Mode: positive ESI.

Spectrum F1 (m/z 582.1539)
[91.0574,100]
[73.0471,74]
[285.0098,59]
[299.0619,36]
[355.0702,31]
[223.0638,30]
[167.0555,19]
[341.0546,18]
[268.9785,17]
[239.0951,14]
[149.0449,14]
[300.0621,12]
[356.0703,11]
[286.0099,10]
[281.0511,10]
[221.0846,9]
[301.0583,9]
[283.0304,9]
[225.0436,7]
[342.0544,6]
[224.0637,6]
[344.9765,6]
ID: Likely siloxane background ion. Confidence 0.95. Retention 8.1 min.

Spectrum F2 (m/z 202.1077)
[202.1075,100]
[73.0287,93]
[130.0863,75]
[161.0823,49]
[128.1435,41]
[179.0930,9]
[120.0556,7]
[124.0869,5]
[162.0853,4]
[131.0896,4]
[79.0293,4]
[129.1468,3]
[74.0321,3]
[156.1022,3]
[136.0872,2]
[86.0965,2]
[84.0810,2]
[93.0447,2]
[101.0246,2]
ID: Ion formula C9H16NO4+; adduct and structure open. This scan alone may not settle the call. Confidence 0.98. Retention 8.1 min.

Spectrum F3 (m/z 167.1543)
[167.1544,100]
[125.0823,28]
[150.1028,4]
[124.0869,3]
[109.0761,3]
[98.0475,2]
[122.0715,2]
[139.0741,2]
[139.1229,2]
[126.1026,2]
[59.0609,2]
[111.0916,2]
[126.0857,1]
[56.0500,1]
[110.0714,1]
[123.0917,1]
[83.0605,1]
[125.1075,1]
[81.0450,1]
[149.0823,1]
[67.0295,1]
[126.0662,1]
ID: Tentative composition C10H19N2+. Another ion of the same compound would help confirm this. Retention 8.0 min.

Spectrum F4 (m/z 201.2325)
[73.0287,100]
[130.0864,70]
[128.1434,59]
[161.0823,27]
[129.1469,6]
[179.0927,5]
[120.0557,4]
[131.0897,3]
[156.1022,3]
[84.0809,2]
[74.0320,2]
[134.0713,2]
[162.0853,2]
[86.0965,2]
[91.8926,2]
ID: Tentative composition C12H29N2+. This scan alone may not settle the call. Some main peaks are unassigned, so the spectrum may be mixed. Retention 8.1 min.

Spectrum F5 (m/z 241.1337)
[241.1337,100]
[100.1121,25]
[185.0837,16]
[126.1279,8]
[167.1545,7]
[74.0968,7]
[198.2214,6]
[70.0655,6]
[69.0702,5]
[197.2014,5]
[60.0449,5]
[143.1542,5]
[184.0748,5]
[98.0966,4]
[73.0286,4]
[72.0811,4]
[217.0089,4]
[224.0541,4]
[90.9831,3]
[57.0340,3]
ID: Tentative composition C15H17N2O+. Retention 8.1 min.

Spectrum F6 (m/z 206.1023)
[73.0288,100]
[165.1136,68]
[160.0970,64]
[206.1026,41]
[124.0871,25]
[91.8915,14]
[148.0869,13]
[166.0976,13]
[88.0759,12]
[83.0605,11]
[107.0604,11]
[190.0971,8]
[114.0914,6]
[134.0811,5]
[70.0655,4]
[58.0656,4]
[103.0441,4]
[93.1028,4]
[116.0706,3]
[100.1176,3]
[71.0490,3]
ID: Losses from the precursor: CH2O2 to 160.0970. Likely formula C8H15NO5 ([M+H]+, ion C8H16NO5+). Likely class: Carboxylic acids and derivatives. Confidence 0.76. Retention 8.1 min.

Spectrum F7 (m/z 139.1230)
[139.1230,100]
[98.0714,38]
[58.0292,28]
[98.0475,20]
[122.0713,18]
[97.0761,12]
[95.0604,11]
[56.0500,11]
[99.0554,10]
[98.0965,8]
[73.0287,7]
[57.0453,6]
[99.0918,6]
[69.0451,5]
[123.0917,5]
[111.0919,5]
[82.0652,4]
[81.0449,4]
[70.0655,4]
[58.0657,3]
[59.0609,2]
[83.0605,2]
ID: Losses from the precursor: C2H4 to 111.0919, C3H6 to 97.0761. Tentative composition C8H15N2+. This scan alone may not settle the call. Retention 8.1 min.

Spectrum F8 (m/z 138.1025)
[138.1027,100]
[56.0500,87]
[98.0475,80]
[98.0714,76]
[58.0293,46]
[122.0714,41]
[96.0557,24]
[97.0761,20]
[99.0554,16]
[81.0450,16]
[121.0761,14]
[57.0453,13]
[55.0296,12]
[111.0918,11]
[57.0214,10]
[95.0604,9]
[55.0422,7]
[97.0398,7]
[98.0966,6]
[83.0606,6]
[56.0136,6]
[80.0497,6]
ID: Losses from the precursor: NH3 to 121.0761, HCN to 111.0918, C3H6 to 96.0557. Likely formula C7H11N3 ([M+H]+, ion C7H12N3+). Confidence 0.81. Retention 8.0 min.

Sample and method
Mass spectrometer: Q Exactive
Run type: blank
Method: solvent blank
